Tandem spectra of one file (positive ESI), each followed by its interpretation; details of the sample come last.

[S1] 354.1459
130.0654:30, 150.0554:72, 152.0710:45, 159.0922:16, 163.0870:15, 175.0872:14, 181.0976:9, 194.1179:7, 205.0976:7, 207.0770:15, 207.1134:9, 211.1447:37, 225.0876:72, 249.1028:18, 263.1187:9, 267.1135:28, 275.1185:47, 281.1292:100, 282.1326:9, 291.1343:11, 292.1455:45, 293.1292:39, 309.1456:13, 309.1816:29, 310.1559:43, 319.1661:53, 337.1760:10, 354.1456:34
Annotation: [M+H]+ of C19H19N3O4; a weak lead is Cc1ncc(CO)c(C2NC(C(=O)O)Cc3c2[nH]c2ccccc32)c1O or something close to it. Eluted at 2.3 min.
Peaks: 130.0654 C9H8N+; 150.0554 C8H8NO2+; 152.0710 C8H10NO2+; 159.0922 C10H11N2+; 163.0870 C9H11N2O+; 175.0872 C10H11N2O+; 181.0976 C9H13N2O2+; 194.1179 C11H16NO2+; 205.0976 C11H13N2O2+; 207.0770 C10H11N2O3+; 207.1134 C11H15N2O2+; 225.0876 C10H13N2O4+; 249.1028 C16H13N2O+; 263.1187 C17H15N2O+; 267.1135 C16H15N2O2+; 275.1185 C18H15N2O+; 281.1292 C17H17N2O2+; 292.1455 C18H18N3O+; 293.1292 C18H17N2O2+; 309.1456 C18H19N3O2+•; 310.1559 C18H20N3O2+; 354.1456 C19H20N3O4+ (precursor)
Ranked candidates for C19H19N3O4 [M+H]+: Cc1ncc(CO)c(C2NC(C(=O)O)Cc3c2[nH]c2ccccc32)c1O 0.40; Cc1ncc(CO)c(C=NC(Cc2c[nH]c3ccccc23)C(=O)O)c1O 0.05; O=C(O)C1=CC(=CC=NC(Cc2c[nH]c3ccccc23)C(=O)O)CCN1 0.04; not listed 0.51

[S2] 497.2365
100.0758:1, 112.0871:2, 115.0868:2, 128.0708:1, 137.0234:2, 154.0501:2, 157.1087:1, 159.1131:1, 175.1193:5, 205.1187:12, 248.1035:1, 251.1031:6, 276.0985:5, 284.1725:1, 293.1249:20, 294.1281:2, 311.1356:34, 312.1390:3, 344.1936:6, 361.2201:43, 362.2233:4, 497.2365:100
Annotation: Likely formula C24H34N4O6 ([M+Na]+, ion C24H34N4NaO6+). This ion alone may not settle the call. Eluted at 2.2 min.
Peaks: 112.0871 C5H10N3+; 115.0868 C5H11N2O+; 175.1193 C6H15N4O2+; 205.1187 C8H17N2O4+; 344.1936 C17H27N3NaO3+; 361.2201 C17H30N4NaO3+; 497.2365 C24H34N4NaO6+ (precursor)

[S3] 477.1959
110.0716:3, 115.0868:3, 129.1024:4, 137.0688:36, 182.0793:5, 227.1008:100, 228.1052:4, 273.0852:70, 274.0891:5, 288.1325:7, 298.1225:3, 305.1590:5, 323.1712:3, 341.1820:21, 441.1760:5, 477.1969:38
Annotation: Best ion formula, uncertain: C20H30N4NaO8+. This ion alone may not settle the call. Eluted at 2.0 min.
Peaks: 129.1024 C6H13N2O+; 137.0688 C5H10N2NaO+; 182.0793 C7H13NNaO3+; 227.1008 C8H16N2NaO4+; 273.0852 C12H14N2NaO4+; 288.1325 C13H19N3NaO3+; 477.1969 C20H30N4NaO8+ (precursor)

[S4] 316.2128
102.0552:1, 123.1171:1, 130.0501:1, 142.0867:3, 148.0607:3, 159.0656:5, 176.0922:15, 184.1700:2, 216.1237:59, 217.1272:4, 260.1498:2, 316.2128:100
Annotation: Tentatively COC(=O)CCC(=O)OCCN1C(C)(C)CC(O)CC1(C)C (C16H29NO5, [M+H]+). Eluted at 1.4 min.
Peaks: 142.0867 C7H12NO2+; 148.0607 C5H10NO4+; 159.0656 C7H11O4+; 176.0922 C7H14NO4+; 216.1237 C10H18NO4+; 316.2128 C16H30NO5+ (precursor)
Ranked candidates for C16H29NO5 [M+H]+: COC(=O)CCC(=O)OCCN1C(C)(C)CC(O)CC1(C)C 0.63; C=C(CC(=O)OC)OOCCN1C(C)(C)CC(O)CC1(C)C 0.06; COC(=O)CCC(=O)OCCN1C(C)(C)CCC(O)C1(C)C 0.03; not listed 0.28

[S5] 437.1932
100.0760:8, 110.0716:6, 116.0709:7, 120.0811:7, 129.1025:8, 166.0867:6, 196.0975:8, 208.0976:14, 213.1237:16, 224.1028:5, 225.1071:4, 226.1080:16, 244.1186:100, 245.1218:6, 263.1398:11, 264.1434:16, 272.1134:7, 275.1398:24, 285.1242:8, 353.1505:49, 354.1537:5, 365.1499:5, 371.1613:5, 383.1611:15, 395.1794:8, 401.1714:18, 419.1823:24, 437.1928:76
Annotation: Best ion formula, uncertain: C21H29N2O8+. Eluted at 2.3 min.
Peaks: 100.0760 C5H10NO+; 116.0709 C5H10NO2+; 120.0811 C8H10N+; 129.1025 C6H13N2O+; 166.0867 C9H12NO2+; 196.0975 C10H14NO3+; 208.0976 C11H14NO3+; 213.1237 C10H17N2O3+; 225.1071 C7H17N2O6+; 226.1080 C11H16NO4+; 244.1186 C11H18NO5+; 263.1398 C14H19N2O3+; 264.1434 C11H22NO6+; 272.1134 C12H18NO6+; 275.1398 C15H19N2O3+; 285.1242 C16H17N2O3+; 353.1505 C20H21N2O4+; 365.1499 C21H21N2O4+; 371.1613 C20H23N2O5+; 383.1611 C21H23N2O5+; 395.1794 C19H27N2O7+; 401.1714 C21H25N2O6+; 419.1823 C21H27N2O7+; 437.1928 C21H29N2O8+ (precursor)

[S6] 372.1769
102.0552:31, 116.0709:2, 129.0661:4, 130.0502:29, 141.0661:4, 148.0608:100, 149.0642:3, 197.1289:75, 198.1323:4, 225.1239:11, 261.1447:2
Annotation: Likely formula C16H25N3O7 ([M+H]+, ion C16H26N3O7+). Class: Polypeptides. Eluted at 1.8 min.
Peaks: 102.0552 C4H8NO2+; 130.0502 C5H8NO3+; 141.0661 C6H9N2O2+; 148.0608 C5H10NO4+; 197.1289 C10H17N2O2+; 225.1239 C11H17N2O3+
Ranked candidates for C16H25N3O7 [M+H]+: CC(C)CC(NC(=O)C1CCC(=O)N1)C(=O)NC(CCC(=O)O)C(=O)O (in silico) 0.11; CCC(C)C(NC(=O)C1CCC(=O)N1)C(=O)NC(CCC(=O)O)C(=O)O (in silico) 0.03; not listed 0.86

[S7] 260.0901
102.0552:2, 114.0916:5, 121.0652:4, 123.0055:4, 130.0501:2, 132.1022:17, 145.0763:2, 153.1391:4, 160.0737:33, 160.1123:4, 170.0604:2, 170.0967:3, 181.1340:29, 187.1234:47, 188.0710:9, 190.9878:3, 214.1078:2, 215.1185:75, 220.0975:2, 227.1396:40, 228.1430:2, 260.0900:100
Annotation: Small ions: 160.1123 C11H14N+, 132.1022 C6H14NO2+, 121.0652 C8H9O+, 114.0916 C6H12NO+. Eluted at 1.9 min.

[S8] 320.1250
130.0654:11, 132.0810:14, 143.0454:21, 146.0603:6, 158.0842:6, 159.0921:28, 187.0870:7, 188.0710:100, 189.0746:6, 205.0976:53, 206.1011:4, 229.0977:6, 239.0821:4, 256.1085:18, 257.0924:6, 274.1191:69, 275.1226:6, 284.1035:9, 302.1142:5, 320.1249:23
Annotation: [M+H]+ of C15H17N3O5; a weak lead is NC(CC(=O)NC(Cc1c[nH]c2ccccc12)C(=O)O)C(=O)O or something close to it. Eluted at 1.9 min.
Peaks: 130.0654 C9H8N+; 132.0810 C9H10N+; 143.0454 C5H7N2O3+; 146.0603 C9H8NO+; 159.0921 C10H11N2+; 187.0870 C11H11N2O+; 188.0710 C11H10NO2+; 205.0976 C11H13N2O2+; 229.0977 C13H13N2O2+; 239.0821 C14H11N2O2+; 256.1085 C14H14N3O2+; 257.0924 C14H13N2O3+; 274.1191 C14H16N3O3+; 284.1035 C15H14N3O3+; 302.1142 C15H16N3O4+; 320.1249 C15H18N3O5+ (precursor)
Ranked candidates for C15H17N3O5 [M+H]+: NC(CC(=O)NC(Cc1c[nH]c2ccccc12)C(=O)O)C(=O)O 0.40; aspartyltryptophan, NC(CC(=O)O)C(=O)NC(Cc1c[nH]c2ccccc12)C(=O)O 0.21; not listed 0.39

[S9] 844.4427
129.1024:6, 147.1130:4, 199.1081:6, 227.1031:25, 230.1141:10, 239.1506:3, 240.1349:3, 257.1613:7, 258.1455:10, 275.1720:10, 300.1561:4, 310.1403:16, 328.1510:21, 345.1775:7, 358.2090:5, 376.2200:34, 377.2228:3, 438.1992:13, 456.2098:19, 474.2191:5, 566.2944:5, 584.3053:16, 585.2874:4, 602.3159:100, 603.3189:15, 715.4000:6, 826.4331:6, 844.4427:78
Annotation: Best ion formula, uncertain: C36H62N9O14+. Eluted at 1.9 min.
Peaks: 129.1024 C6H13N2O+; 147.1130 C6H15N2O2+; 199.1081 C9H15N2O3+; 257.1613 C11H21N4O3+; 826.4331 C36H60N9O13+; 844.4427 C36H62N9O14+ (precursor)

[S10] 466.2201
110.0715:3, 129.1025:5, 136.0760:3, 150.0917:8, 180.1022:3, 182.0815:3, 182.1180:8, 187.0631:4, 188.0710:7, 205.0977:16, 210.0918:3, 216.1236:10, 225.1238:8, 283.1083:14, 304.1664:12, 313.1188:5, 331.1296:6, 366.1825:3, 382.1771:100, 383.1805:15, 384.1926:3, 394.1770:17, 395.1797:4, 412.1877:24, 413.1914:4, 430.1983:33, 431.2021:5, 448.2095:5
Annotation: Likely formula C22H31N3O8 ([M+H]+, ion C22H32N3O8+). Eluted at 2.0 min.
Peaks: 129.1025 C6H13N2O+; 150.0917 C9H12NO+; 182.1180 C10H16NO2+; 188.0710 C11H10NO2+; 205.0977 C11H13N2O2+; 216.1236 C10H18NO4+; 225.1238 C11H17N2O3+; 304.1664 C16H22N3O3+; 331.1296 C17H19N2O5+; 382.1771 C21H24N3O4+; 394.1770 C22H24N3O4+; 412.1877 C22H26N3O5+; 430.1983 C22H28N3O6+; 448.2095 C22H30N3O7+

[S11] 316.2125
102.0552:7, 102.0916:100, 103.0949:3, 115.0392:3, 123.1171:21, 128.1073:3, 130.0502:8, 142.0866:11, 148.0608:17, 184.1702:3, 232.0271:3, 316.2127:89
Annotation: Best ion formula, uncertain: C16H30NO5+. Eluted at 1.8 min.
Peaks: 102.0552 C4H8NO2+; 102.0916 C5H12NO+; 123.1171 C9H15+; 130.0502 C5H8NO3+; 142.0866 C7H12NO2+; 148.0608 C5H10NO4+; 316.2127 C16H30NO5+ (precursor)
Ranked candidates for C16H29NO5 [M+H]+: CC1(C)CC(OC(=O)CCCC(=O)O)CC(C)(C)N1CCO (in silico) 0.12; not listed 0.88

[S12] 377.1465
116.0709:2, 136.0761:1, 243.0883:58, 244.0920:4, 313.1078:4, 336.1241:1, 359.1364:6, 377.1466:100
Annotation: [M+H]+ of C17H20N4O6, probably Riboflavin, Cc1cc2nc3c(=O)[nH]c(=O)nc-3n(CC(O)C(O)C(O)CO)c2cc1C. Eluted at 2.3 min.
Peaks: 243.0883 C12H11N4O2+ from *n1c2nc(=O)[nH]c(=O)c-2nc2cc(C)c(C)cc21; 359.1364 C17H19N4O5+; 377.1466 C17H21N4O6+ (precursor)
Ranked candidates for C17H20N4O6 [M+H]+: Riboflavin, Cc1cc2nc3c(=O)[nH]c(=O)nc-3n(CC(O)C(O)C(O)CO)c2cc1C 0.89; not listed 0.11

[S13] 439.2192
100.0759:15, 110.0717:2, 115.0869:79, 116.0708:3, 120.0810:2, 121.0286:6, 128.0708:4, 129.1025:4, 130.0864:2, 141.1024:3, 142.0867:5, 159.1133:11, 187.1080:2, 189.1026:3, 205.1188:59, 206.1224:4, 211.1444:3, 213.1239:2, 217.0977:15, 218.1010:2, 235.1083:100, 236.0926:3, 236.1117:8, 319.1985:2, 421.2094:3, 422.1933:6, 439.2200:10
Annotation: Tentative formulas, best first: C20H31N4O7+ 0.86. If right, neutral C20H30N4O7, [M+H]+. Assuming C20H31N4O7+: main product ions: 422.1933 C20H28N3O7+, 235.1083 C12H15N2O3+, 217.0977 C12H13N2O2+, 205.1188 C8H17N2O4+, 159.1133 C7H15N2O2+, 142.0867 C7H12NO2+, 121.0286 C7H5O2+, 115.0869 C5H11N2O+, 100.0759 C5H10NO+. Eluted at 2.4 min.

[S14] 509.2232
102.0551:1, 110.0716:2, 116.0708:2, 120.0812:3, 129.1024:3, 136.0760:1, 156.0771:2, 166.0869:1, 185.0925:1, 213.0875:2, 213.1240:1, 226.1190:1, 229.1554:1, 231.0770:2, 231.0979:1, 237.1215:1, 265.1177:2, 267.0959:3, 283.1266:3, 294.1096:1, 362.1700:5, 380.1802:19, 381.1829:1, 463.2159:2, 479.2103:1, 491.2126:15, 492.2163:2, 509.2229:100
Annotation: Likely formula C21H34N4O9 ([M+Na]+, ion C21H34N4NaO9+). Eluted at 2.3 min.
Peaks: 102.0551 C4H8NO2+; 110.0716 C5H8N3+; 116.0708 C5H10NO2+; 120.0812 C8H10N+; 129.1024 C6H13N2O+; 136.0760 C8H10NO+; 156.0771 C6H10N3O2+; 166.0869 C9H12NO2+; 185.0925 C8H13N2O3+; 237.1215 C10H18N2NaO3+; 265.1177 C13H17N2O4+; 267.0959 C10H16N2NaO5+; 283.1266 C11H20N2NaO5+; 380.1802 C16H27N3NaO6+; 463.2159 C20H32N4NaO7+; 479.2103 C20H32N4NaO8+; 491.2126 C21H32N4NaO8+; 509.2229 C21H34N4NaO9+ (precursor)

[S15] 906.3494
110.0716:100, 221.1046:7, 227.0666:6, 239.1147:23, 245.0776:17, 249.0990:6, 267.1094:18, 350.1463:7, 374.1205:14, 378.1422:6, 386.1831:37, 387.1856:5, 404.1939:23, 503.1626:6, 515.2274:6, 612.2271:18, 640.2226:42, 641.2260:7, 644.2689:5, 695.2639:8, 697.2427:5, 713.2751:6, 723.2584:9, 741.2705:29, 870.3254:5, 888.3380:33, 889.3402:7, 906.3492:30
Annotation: Likely formula C38H51N9O17 ([M+H]+, ion C38H52N9O17+). Eluted at 2.2 min.
Peaks: 110.0716 C5H8N3+; 239.1147 C10H15N4O3+; 249.0990 C11H13N4O3+; 870.3254 C38H48N9O15+; 888.3380 C38H50N9O16+; 906.3492 C38H52N9O17+ (precursor)

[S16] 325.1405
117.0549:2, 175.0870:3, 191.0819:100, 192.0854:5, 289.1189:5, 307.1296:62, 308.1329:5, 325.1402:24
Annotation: [M+H]+ of C15H20N2O6, probably Quinoxalinedione + 2Methyl +, Cc1cc2[nH]c(=O)c(=O)n(CC(O)C(O)C(O)CO)c2cc1C. Class: Diazanaphthalenes. Eluted at 2.2 min.
Peaks: 191.0819 C10H11N2O2+ from *n1c(=O)c(=O)[nH]c2cc(C)c(C)cc21; 289.1189 C15H17N2O4+; 307.1296 C15H19N2O5+; 325.1402 C15H21N2O6+ (precursor)
Ranked candidates for C15H20N2O6 [M+H]+: Quinoxalinedione + 2Methyl +, Cc1cc2[nH]c(=O)c(=O)n(CC(O)C(O)C(O)CO)c2cc1C 0.81; not listed 0.19

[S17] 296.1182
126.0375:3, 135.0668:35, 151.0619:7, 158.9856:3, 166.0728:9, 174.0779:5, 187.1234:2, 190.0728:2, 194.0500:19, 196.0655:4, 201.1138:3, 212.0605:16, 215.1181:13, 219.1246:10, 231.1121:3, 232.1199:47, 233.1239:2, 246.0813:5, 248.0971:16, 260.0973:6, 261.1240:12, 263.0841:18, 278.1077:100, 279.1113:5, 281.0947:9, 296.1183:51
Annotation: Likely formula C12H17N5O2S ([M+H]+, ion C12H18N5O2S+). Eluted at 2.0 min.
Peaks: 135.0668 C6H7N4+; 151.0619 C6H7N4O+; 166.0728 C6H8N5O+; 174.0779 C8H8N5+; 194.0500 C7H8N5S+; 196.0655 C7H10N5S+; 212.0605 C7H10N5OS+; 219.1246 C11H15N4O+; 232.1199 C11H14N5O+; 246.0813 C11H12N5S+; 248.0971 C11H14N5S+; 260.0973 C12H14N5S+; 263.0841 C11H13N5OS+•; 278.1077 C12H16N5OS+; 296.1183 C12H18N5O2S+ (precursor)

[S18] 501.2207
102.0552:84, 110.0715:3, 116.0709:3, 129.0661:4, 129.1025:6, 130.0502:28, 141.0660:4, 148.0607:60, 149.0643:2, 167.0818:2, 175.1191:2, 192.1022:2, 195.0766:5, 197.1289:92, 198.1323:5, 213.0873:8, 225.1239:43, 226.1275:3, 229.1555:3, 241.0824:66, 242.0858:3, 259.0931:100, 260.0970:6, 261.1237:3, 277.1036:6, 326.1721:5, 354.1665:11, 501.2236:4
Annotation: Likely formula C21H32N4O10 ([M+H]+, ion C21H33N4O10+). Eluted at 2.1 min.
Peaks: 102.0552 C4H8NO2+; 129.1025 C6H13N2O+; 130.0502 C5H8NO3+; 141.0660 C6H9N2O2+; 148.0607 C5H10NO4+; 195.0766 C9H11N2O3+; 197.1289 C10H17N2O2+; 213.0873 C9H13N2O4+; 225.1239 C11H17N2O3+; 241.0824 C10H13N2O5+; 259.0931 C10H15N2O6+; 277.1036 C10H17N2O7+; 326.1721 C15H24N3O5+; 354.1665 C16H24N3O6+; 501.2236 C21H33N4O10+ (precursor)
Ranked candidates for C21H32N4O10 [M+H]+: CC(C)CC(NC(=O)C1CCC(=O)N1)C(=O)NC(CCC(=O)O)C(=O)NC(CCC(=O)O)C(=O)O (in silico) 0.08; CCC(C)C(NC(=O)C1CCC(=O)N1)C(=O)NC(CCC(=O)O)C(=O)NC(CCC(=O)O)C(=O)O (in silico) 0.07; not listed 0.85

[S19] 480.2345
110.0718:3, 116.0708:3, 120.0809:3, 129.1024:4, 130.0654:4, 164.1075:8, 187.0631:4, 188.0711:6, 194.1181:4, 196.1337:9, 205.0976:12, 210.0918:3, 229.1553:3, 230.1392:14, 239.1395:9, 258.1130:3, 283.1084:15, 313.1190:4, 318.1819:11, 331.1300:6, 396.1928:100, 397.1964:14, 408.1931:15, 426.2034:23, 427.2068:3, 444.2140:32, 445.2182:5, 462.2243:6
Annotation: Mass differences fit 2 H2O to 444.2140, 3 H2O to 426.2034, C6H10O5 to 318.1819. Small ions: 164.1075 C10H14NO+. Eluted at 2.5 min.

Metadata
Species: Streptomyces sp.
Instrument: Q Exactive
Material: culture extract
Method: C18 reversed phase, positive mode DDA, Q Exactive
Time: 14 days
Medium: ISP-2 agar
Extract: methanol
Title: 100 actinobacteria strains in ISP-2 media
